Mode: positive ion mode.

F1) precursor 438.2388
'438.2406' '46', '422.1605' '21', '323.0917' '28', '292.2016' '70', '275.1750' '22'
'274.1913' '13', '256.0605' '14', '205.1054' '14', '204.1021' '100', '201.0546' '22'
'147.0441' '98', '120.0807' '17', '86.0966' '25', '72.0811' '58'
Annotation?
Likely Dicoumaroyl Spermidine, O=C(C=Cc1ccc(O)cc1)NCCCCNCCCNC(=O)C=Cc1ccc(O)cc1 or a close isomer (C25H31N3O4, [M+H]+). RT 2.5 min.
Possible structures for C25H31N3O4 [M+H]+ (probability): 0.42 Dicoumaroyl Spermidine, O=C(C=Cc1ccc(O)cc1)NCCCCNCCCNC(=O)C=Cc1ccc(O)cc1; 0.10 O=C1CC(c2ccc(O)cc2)NCCCN(C(=O)C=Cc2ccc(O)cc2)CCCCN1; 0.48 not listed
Annotated peaks: m/z 72.0811 C4H10N+; m/z 86.0966 C5H12N+; m/z 120.0807 C8H10N+; m/z 147.0441 C9H7O2+; m/z 201.0546 C12H9O3+; m/z 204.1021 C12H14NO2+; m/z 256.0605 C14H10NO4+; m/z 274.1913 C16H24N3O+; m/z 275.1750 C16H23N2O2+; m/z 292.2016 C16H26N3O2+; m/z 438.2406 precursor

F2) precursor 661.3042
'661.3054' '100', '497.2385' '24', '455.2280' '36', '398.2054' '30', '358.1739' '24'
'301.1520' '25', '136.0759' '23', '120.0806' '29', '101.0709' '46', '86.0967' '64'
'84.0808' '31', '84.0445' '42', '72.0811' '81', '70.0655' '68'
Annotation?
Likely formula C30H46N4O11 ([M+Na]+, ion C30H46N4NaO11+). This scan alone may not settle the call. RT 2.5 min.
Possible structures for C30H46N4O11 [M+Na]+ (probability): 0.08 CC(C)CC(NC(=O)C(NCC(=O)C(O)C(O)C(O)CO)C(C)O)C(=O)NC(Cc1ccccc1)C(=O)N1CCCC1C(=O)O (in silico); 0.06 CC(C)CC(NC(=O)C1CCCN1C(=O)C(NCC(=O)C(O)C(O)C(O)CO)C(C)O)C(=O)NC(Cc1ccccc1)C(=O)O (in silico); 0.86 not listed
Annotated peaks: m/z 70.0655 C4H8N+; m/z 72.0811 C4H10N+; m/z 84.0445 C4H6NO+; m/z 84.0808 C5H10N+; m/z 86.0967 C5H12N+; m/z 101.0709 C4H9N2O+; m/z 120.0806 C8H10N+; m/z 136.0759 C8H10NO+; m/z 661.3054 precursor

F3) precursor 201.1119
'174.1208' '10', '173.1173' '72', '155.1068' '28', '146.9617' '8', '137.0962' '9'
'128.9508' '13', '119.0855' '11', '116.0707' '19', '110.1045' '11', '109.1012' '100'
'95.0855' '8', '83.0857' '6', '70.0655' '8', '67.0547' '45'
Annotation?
[M+H]+ of C10H16O4; best candidate, uncertain: Camphoric acid, CC1(C(=O)O)CCC(C(=O)O)C1(C)C. RT 2.5 min.
Possible structures for C10H16O4 [M+H]+ (probability): 0.61 Camphoric acid, CC1(C(=O)O)CCC(C(=O)O)C1(C)C; 0.39 not listed
Annotated peaks: m/z 67.0547 C5H7+; m/z 83.0857 C6H11+; m/z 95.0855 C7H11+; m/z 109.1012 C8H13+ (loss of C2H4O4); m/z 119.0855 C9H11+ (loss of CH6O4); m/z 137.0962 C9H13O+ (loss of CH2O2 + H2O); m/z 155.1068 C9H15O2+ (loss of CH2O2); m/z 173.1173 C9H17O3+ (loss of CO)

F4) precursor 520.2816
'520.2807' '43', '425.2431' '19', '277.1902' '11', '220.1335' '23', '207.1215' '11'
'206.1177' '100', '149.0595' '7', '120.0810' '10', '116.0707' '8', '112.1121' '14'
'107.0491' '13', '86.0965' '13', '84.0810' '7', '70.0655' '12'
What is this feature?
Low-mass fragments fit 120.0810 C8H10N+, 116.0707 C5H10NO2+, 112.1121 C7H14N+, 86.0965 C5H12N+, 84.0810 C5H10N+, 70.0655 C4H8N+. RT 2.5 min.

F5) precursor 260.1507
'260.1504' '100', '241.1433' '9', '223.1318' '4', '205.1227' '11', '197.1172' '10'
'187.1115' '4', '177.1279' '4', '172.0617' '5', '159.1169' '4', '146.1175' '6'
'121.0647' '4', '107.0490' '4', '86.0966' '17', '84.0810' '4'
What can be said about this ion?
Ion formula probably C12H22NO5+. This scan alone may not settle the call. RT 2.5 min.
Annotated peaks: m/z 107.0490 C7H7O+; m/z 121.0647 C8H9O+; m/z 172.0617 C7H10NO4+ (loss of C5H12O); m/z 197.1172 C11H17O3+ (loss of CH5NO2); m/z 260.1504 precursor

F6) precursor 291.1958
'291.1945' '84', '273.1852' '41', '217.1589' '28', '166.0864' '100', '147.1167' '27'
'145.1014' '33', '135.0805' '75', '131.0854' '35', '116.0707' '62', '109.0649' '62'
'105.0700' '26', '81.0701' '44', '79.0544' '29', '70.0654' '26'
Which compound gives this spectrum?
Mass differences fit H2O to 273.1852. Low-mass fragments fit 147.1167 C11H15+, 145.1014 C11H13+, 131.0854 C10H11+, 105.0700 C8H9+, 81.0701 C6H9+, 79.0544 C6H7+, 70.0654 C4H8N+. RT 2.5 min.

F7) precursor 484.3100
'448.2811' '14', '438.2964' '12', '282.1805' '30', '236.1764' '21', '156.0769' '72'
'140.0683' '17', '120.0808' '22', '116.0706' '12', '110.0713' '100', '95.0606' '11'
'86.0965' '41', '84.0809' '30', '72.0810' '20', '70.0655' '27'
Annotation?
Low-mass fragments fit 120.0808 C8H10N+, 116.0706 C5H10NO2+, 95.0606 C5H7N2+, 86.0965 C5H12N+, 84.0809 C5H10N+, 72.0810 C4H10N+, 70.0655 C4H8N+. RT 2.5 min.

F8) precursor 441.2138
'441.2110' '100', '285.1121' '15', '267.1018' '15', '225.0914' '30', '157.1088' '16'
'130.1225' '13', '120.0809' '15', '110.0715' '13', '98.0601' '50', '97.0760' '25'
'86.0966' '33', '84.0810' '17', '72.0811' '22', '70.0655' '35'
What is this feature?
Likely formula C23H28N4O5 ([M+H]+, ion C23H29N4O5+). RT 2.5 min.
Possible structures for C23H28N4O5 [M+H]+ (probability): 0.13 N=C(N)NCCCCNC(=O)C1c2cc(CCC(=O)O)ccc2OC1c1ccc(O)cc1 (in silico); 0.03 N=C(N)NCCCCNC(=O)C1C(c2ccc(O)cc2)C(C(=O)O)C1c1ccc(O)cc1 (in silico); 0.84 not listed
Annotated peaks: m/z 70.0655 C4H8N+; m/z 72.0811 C4H10N+; m/z 84.0810 C5H10N+; m/z 86.0966 C5H12N+; m/z 97.0760 C5H9N2+; m/z 98.0601 C5H8NO+; m/z 110.0715 C5H8N3+; m/z 120.0809 C8H10N+; m/z 130.1225 C7H16NO+; m/z 157.1088 C6H13N4O+; m/z 225.0914 C15H13O2+; m/z 267.1018 C17H15O3+; m/z 285.1121 C17H17O4+; m/z 441.2110 precursor

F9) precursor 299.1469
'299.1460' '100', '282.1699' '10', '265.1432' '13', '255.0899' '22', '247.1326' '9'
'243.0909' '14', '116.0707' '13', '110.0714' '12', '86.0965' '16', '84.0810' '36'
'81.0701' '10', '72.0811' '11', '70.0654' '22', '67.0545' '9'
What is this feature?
Low-mass fragments fit 116.0707 C5H10NO2+, 86.0965 C5H12N+, 84.0810 C5H10N+, 81.0701 C6H9+, 72.0811 C4H10N+, 70.0654 C4H8N+, 67.0545 C5H7+. RT 2.5 min.

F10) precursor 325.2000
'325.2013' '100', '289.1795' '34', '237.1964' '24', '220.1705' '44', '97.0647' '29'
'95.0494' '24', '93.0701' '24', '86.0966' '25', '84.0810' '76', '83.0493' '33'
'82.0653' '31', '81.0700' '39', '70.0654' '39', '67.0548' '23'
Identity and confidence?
Mass differences fit 2 H2O to 289.1795. Low-mass fragments fit 93.0701 C7H9+, 86.0966 C5H12N+, 84.0810 C5H10N+, 82.0653 C5H8N+, 81.0700 C6H9+, 70.0654 C4H8N+, 67.0548 C5H7+. RT 2.5 min.

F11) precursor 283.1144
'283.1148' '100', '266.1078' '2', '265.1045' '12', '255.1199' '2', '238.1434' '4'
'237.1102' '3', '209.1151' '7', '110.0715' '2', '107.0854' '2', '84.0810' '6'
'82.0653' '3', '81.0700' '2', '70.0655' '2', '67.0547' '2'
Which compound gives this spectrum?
Mass differences fit H2O to 265.1045, CO to 255.1199, CH2O2 to 237.1102, C2H2O3 to 209.1151. Low-mass fragments fit 107.0854 C8H11+, 82.0653 C5H8N+, 81.0700 C6H9+, 70.0655 C4H8N+, 67.0547 C5H7+. RT 2.5 min.

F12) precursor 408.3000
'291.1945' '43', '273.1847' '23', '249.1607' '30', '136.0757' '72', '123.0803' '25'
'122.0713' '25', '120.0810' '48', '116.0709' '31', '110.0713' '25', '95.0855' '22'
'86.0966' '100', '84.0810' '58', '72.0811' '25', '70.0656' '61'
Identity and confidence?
Low-mass fragments fit 120.0810 C8H10N+, 116.0709 C5H10NO2+, 95.0855 C7H11+, 86.0966 C5H12N+, 84.0810 C5H10N+, 72.0811 C4H10N+, 70.0656 C4H8N+. RT 2.5 min.

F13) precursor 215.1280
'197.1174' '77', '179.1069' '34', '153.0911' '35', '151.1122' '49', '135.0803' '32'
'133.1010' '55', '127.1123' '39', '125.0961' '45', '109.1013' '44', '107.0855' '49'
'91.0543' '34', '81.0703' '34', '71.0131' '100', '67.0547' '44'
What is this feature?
Mass differences fit H2O to 197.1174, 2 H2O to 179.1069, CH2O2 + H2O to 151.1122. Low-mass fragments fit 127.1123 C8H15O+, 109.1013 C8H13+, 107.0855 C8H11+, 81.0703 C6H9+, 71.0131 C3H3O2+, 67.0547 C5H7+. RT 2.6 min.

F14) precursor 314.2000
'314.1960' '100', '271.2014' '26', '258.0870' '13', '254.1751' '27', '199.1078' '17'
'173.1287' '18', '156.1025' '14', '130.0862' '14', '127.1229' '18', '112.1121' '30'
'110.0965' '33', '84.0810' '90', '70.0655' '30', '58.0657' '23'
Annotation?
Low-mass fragments fit 127.1229 C7H15N2+, 112.1121 C7H14N+, 110.0965 C7H12N+, 84.0810 C5H10N+, 70.0655 C4H8N+, 58.0657 C3H8N+. RT 2.6 min.

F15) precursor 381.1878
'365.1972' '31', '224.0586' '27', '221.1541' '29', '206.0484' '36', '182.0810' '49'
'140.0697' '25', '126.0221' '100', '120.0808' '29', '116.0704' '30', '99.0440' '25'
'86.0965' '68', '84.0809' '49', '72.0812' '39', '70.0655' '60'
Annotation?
Low-mass fragments fit 120.0808 C8H10N+, 116.0704 C5H10NO2+, 86.0965 C5H12N+, 84.0809 C5H10N+, 72.0812 C4H10N+, 70.0655 C4H8N+. RT 2.6 min.

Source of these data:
Species: Mus musculus
Instrument: Q Exactive
Preparation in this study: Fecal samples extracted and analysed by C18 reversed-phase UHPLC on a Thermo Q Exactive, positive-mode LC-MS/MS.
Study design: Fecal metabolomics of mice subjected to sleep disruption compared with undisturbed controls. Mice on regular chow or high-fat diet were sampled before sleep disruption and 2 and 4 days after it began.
Run details: treatment: sleep disruption; time: before sleep disruption; medium: regular chow diet; strain: C57BL/6N; method: C18 RP UHPLC, Q Exactive, positive mode; material: feces; latitude and longitude as deposited: 42.06 N, 87.67 W
Dataset: ONR MouseStudy
MassIVE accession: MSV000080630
